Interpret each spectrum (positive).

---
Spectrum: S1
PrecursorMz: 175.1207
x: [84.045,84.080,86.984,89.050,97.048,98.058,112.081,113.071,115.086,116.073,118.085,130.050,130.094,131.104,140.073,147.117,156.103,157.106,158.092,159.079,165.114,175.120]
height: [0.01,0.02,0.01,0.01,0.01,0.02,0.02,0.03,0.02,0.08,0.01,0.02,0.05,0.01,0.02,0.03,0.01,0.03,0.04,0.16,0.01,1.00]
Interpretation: Tentative composition C6H15N4O2+. Eluted at 0.3 min.

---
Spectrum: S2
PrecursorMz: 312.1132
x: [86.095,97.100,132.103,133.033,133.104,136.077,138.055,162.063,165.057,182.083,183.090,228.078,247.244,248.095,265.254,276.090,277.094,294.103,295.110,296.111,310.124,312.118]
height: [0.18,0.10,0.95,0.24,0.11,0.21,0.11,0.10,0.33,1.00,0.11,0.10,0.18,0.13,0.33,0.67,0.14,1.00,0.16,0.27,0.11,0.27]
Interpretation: Likely formula C11H21NO7S ([M+H]+, ion C11H22NO7S+). (p = 0.75). Eluted at 0.5 min.
Peak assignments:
- 86.095 C5H12N+
- 97.100 C7H13+
- 132.103 C6H14NO2+ loss of C5H8O5S
- 133.033 C5H9O2S+ loss of C6H13NO5
- 136.077 C8H10NO+ loss of C3H12O6S
- 138.055 C7H8NO2+ loss of C4H14O5S
- 182.083 C9H12NO3+ loss of C2H10O4S
- 248.095 C10H18NO4S+ loss of CH2O2 + H2O
- 276.090 C11H18NO5S+ loss of 2 H2O
- 294.103 C11H20NO6S+ loss of H2O

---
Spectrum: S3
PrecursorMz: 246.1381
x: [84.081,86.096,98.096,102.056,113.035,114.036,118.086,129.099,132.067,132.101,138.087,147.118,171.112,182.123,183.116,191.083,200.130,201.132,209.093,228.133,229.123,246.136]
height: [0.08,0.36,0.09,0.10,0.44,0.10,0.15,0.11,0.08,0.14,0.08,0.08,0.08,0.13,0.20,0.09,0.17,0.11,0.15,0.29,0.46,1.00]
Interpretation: Mass differences fit CH2O2 + H2O to 182.123. Small ions: 98.096 C6H12N+, 86.096 C5H12N+, 84.081 C5H10N+. Commonly read as 86.096 (leucine or isoleucine immonium), 84.081 (lysine or pipecolate immonium), though other structures fit. Eluted at 0.6 min.

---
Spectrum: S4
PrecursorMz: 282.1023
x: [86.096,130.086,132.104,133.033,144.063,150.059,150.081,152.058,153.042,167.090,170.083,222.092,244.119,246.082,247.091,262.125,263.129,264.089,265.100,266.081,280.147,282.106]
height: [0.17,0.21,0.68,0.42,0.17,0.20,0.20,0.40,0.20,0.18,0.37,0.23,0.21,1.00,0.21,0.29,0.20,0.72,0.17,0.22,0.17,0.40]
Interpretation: Mass differences fit 2 H2O to 246.082, C5H8O4 to 150.059. Small ions: 132.104 C6H14NO2+, 86.096 C5H12N+. Commonly read as 86.096 (leucine or isoleucine immonium), though other structures fit. Ranked ion formulas (unconfirmed): C12H17N3O3P+, score 0.49. Eluted at 0.6 min.

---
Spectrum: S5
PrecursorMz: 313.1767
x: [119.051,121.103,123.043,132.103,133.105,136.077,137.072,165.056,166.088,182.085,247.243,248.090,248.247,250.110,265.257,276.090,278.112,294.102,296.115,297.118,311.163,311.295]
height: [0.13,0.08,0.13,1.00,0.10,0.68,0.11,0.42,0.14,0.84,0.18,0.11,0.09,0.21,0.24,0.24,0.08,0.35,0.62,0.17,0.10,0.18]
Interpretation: Small ions: 121.103 C9H13+. Eluted at 0.6 min.

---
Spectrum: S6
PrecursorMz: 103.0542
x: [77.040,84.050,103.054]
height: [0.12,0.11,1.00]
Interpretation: The ion is C8H7+. A better scan would help confirm this. (p = 0.98). Eluted at 0.6 min.
Peak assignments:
- 77.040 C6H5+ loss of C2H2
- 103.054 C8H7+ precursor

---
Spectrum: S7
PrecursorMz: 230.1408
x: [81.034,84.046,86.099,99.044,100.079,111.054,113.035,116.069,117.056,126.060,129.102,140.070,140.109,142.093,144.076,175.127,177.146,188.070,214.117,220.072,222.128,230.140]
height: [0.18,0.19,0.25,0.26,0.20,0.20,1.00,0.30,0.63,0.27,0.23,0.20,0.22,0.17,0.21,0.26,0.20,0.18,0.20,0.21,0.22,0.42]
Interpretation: Small ions: 86.099 C5H12N+, 84.046 C4H6NO+. Commonly read as 86.099 (leucine or isoleucine immonium), 84.046 (glutamate or glutamine fragment), though other structures fit. Eluted at 0.8 min.

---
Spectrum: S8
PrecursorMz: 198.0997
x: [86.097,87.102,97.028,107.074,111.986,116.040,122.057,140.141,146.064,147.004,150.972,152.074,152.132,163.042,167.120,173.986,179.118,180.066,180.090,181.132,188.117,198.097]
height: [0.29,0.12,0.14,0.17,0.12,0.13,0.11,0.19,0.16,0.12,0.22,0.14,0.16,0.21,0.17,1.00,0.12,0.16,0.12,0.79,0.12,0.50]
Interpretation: Mass differences fit H2O to 180.090. Small ions: 86.097 C5H12N+. Commonly read as 86.097 (leucine or isoleucine immonium), though other structures fit. Eluted at 0.8 min.

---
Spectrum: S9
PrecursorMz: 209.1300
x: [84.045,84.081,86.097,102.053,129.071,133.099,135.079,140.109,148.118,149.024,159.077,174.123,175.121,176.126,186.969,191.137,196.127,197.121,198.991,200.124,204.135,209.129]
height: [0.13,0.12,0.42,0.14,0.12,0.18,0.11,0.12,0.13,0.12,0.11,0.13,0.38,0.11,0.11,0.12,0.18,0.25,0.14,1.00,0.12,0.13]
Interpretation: Small ions: 86.097 C5H12N+, 84.081 C5H10N+. Commonly read as 86.097 (leucine or isoleucine immonium), though other structures fit. Eluted at 0.9 min.

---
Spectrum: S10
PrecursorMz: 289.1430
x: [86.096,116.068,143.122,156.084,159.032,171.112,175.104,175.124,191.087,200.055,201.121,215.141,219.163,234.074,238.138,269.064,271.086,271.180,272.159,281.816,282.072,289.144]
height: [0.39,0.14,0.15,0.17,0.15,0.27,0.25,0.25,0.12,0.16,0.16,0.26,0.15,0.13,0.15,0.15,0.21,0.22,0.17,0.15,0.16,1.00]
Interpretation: Tentative composition C12H21N2O6+. A better scan would help confirm this. Eluted at 0.9 min.

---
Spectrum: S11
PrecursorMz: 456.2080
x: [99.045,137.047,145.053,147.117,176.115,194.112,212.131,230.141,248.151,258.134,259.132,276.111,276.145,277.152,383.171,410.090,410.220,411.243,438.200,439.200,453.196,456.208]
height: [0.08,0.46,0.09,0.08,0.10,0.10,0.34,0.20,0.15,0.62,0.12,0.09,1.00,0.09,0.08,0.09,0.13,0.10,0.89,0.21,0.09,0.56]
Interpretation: Likely formula C18H33NO12 ([M+H]+, ion C18H34NO12+). A better scan would help confirm this. (p = 0.76). Eluted at 1.0 min.
Peak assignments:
- 99.045 C5H7O2+
- 147.117 C11H15+
- 212.131 C11H18NO3+
- 230.141 C11H20NO4+
- 248.151 C11H22NO5+
- 258.134 C12H20NO5+ loss of C6H14O7
- 259.132 C16H19O3+ loss of C2H15NO9
- 276.111 C11H18NO7+ loss of C7H16O5
- 276.145 C12H22NO6+ loss of C6H12O6
- 438.200 C18H32NO11+ loss of H2O
- 456.208 C18H34NO12+ precursor
Candidates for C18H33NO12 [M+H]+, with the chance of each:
- CC(C)CC(NCC1(O)OCC(O)C(OC2OC(CO)C(O)C(O)C2O)C1O)C(=O)O, p=0.23
- CC(C)CC(NCC1(O)OC(CO)C(OC2OC(CO)C(O)C(O)C2O)C1O)C(=O)O, p=0.15
- none of these, p=0.62

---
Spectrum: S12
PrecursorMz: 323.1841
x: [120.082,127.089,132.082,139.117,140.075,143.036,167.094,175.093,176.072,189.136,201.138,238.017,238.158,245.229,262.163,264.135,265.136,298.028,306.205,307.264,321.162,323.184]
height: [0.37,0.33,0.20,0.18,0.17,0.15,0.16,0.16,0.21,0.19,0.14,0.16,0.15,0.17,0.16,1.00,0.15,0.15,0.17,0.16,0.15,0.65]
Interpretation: Small ions: 127.089 C6H11N2O+, 120.082 C8H10N+. Commonly read as 120.082 (phenylalanine immonium), though other structures fit. Eluted at 1.1 min.

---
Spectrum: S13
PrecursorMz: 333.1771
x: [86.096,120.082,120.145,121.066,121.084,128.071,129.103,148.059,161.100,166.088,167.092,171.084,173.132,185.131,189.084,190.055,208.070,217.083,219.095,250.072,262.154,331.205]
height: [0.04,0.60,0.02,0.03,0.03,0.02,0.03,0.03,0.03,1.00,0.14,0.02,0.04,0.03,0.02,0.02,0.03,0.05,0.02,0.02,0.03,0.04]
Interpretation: Tentative composition C18H23N2O4+. The selected precursor is its M+2 isotope peak. (p = 0.77). Eluted at 1.1 min.

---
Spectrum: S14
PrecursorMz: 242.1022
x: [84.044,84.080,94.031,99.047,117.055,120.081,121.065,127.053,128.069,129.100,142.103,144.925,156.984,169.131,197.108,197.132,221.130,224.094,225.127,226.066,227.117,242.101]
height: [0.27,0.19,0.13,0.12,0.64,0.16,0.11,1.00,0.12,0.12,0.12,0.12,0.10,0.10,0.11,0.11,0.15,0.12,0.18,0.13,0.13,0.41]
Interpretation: Tentative composition C11H16NO5+. A better scan would help confirm this. Eluted at 1.5 min.

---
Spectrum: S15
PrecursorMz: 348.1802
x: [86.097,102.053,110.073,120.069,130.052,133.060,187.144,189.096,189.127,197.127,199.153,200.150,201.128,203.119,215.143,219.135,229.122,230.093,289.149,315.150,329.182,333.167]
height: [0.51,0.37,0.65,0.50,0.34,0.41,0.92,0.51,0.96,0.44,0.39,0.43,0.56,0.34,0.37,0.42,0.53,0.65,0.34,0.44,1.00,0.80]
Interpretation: Likely formula C14H25N3O7 ([M+H]+, ion C14H26N3O7+). A better scan would help confirm this. (p = 0.81). Eluted at 1.5 min.
Peak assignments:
- 86.097 C5H12N+
- 130.052 C5H8NO3+
- 187.144 C9H19N2O2+ loss of C5H7NO5
- 203.119 C12H15N2O+ loss of C2H11NO6
- 219.135 C9H19N2O4+ loss of C5H7NO3
- 230.093 C12H12N3O2+ loss of C2H14O5

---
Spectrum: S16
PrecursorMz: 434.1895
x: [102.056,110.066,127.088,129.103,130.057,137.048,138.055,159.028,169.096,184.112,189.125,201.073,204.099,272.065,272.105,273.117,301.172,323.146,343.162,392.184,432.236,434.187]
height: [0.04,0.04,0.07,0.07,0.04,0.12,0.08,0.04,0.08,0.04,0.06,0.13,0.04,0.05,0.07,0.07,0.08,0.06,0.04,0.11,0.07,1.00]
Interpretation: Small ions: 102.056 C4H8NO2+. Eluted at 1.5 min.

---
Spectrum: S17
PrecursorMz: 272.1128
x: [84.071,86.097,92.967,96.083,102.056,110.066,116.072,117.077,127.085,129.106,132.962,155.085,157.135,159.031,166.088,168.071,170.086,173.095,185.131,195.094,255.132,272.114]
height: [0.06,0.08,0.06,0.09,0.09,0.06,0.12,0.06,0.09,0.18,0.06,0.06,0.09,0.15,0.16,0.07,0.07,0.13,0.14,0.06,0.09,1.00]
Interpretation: The ion is C10H19NNaO6+. Another ion of the same compound would help confirm this. Eluted at 1.5 min.

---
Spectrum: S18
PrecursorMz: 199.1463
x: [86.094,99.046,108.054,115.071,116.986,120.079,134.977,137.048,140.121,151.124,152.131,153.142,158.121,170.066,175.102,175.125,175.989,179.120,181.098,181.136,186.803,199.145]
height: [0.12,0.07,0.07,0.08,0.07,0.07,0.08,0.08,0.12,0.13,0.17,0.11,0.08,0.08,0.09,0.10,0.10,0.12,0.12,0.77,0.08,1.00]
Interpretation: The ion is C10H19N2O2+. A better scan would help confirm this. Eluted at 1.6 min.

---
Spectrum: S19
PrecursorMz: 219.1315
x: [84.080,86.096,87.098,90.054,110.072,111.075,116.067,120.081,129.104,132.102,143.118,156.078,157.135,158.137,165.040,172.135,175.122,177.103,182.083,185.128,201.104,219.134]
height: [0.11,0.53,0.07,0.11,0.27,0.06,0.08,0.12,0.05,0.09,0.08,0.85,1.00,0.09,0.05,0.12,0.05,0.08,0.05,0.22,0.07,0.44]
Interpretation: Small ions: 90.054 C3H8NO2+, 86.096 C5H12N+, 84.080 C5H10N+. Commonly read as 86.096 (leucine or isoleucine immonium), though other structures fit. Eluted at 1.8 min.

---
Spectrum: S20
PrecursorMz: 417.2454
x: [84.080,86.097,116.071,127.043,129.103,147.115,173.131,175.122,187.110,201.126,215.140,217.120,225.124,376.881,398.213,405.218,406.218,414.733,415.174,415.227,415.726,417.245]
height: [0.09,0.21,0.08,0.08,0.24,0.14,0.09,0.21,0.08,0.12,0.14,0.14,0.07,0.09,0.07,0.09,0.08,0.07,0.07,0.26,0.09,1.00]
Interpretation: Likely formula C17H32N6O6 ([M+H]+, ion C17H33N6O6+). A better scan would help confirm this. (p = 0.73). Eluted at 1.9 min.
Peak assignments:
- 84.080 C5H10N+
- 86.097 C5H12N+
- 116.071 C5H10NO2+
- 129.103 C6H13N2O+
- 147.115 C6H15N2O2+
- 173.131 C8H17N2O2+
- 187.110 C8H15N2O3+
- 201.126 C9H17N2O3+
- 215.140 C10H19N2O3+
- 225.124 C11H17N2O3+ loss of C6H16N4O3
- 417.245 C17H33N6O6+ precursor

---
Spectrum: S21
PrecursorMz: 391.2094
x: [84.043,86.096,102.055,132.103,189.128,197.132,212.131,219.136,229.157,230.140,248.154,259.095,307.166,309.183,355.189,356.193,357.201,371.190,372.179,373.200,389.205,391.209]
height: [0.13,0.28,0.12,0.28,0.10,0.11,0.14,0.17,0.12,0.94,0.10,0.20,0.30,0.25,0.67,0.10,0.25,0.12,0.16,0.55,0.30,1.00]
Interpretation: Likely formula C17H30N2O8 ([M+H]+, ion C17H31N2O8+). A better scan would help confirm this. (p = 0.87). Eluted at 1.9 min.
Peak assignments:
- 84.043 C4H6NO+
- 86.096 C5H12N+
- 102.055 C4H8NO2+
- 132.103 C6H14NO2+
- 189.128 C13H17O+
- 197.132 C15H17+ loss of C2H14N2O8
- 212.131 C11H18NO3+ loss of C6H13NO5
- 219.136 C9H19N2O4+ loss of C8H12O4
- 229.157 C11H21N2O3+ loss of C6H10O5
- 230.140 C11H20NO4+ loss of C6H11NO4
- 307.166 C16H23N2O4+ loss of CH8O4
- 309.183 C16H25N2O4+ loss of CH6O4
- 355.189 C17H27N2O6+ loss of 2 H2O
- 373.200 C17H29N2O7+ loss of H2O
- 391.209 C17H31N2O8+ precursor
Candidates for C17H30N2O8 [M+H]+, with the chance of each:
- CC(C)CC(NCC(=O)C(O)C(O)C(O)CO)C(=O)N1CCCC1C(=O)O (in silico), p=0.14
- none of these, p=0.86

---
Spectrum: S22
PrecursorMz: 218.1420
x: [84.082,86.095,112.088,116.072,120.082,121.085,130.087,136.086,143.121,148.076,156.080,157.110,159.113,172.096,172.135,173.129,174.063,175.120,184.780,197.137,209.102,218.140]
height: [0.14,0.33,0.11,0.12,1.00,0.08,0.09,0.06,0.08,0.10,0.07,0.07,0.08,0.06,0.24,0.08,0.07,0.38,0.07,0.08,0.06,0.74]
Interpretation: Tentative composition C10H20NO4+. A better scan would help confirm this. (p = 0.81). Eluted at 2.0 min.
Peak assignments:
- 84.082 C5H10N+ loss of C5H10O4
- 86.095 C5H12N+ loss of C5H8O4
- 116.072 C5H10NO2+ loss of C5H10O2
- 120.082 C8H10N+ loss of C2H10O4
- 130.087 C6H12NO2+ loss of C4H8O2
- 148.076 C9H10NO+ loss of CH10O3
- 172.096 C8H14NO3+ loss of C2H6O
- 172.135 C9H18NO2+ loss of CH2O2
- 218.140 C10H20NO4+ precursor

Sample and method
Sample origin: Mus musculus
MS platform: maXis
Run details: time: 11 months; antibiotics: none; material: feces; method: reverse phase C18, ESI positive, maXis Impact HD; genotype: Cd8a knockout; treatment: normal chow diet; strain: C57Bl/6; extract: ethanol-water (9:1); health: obese, CD8KO
Study: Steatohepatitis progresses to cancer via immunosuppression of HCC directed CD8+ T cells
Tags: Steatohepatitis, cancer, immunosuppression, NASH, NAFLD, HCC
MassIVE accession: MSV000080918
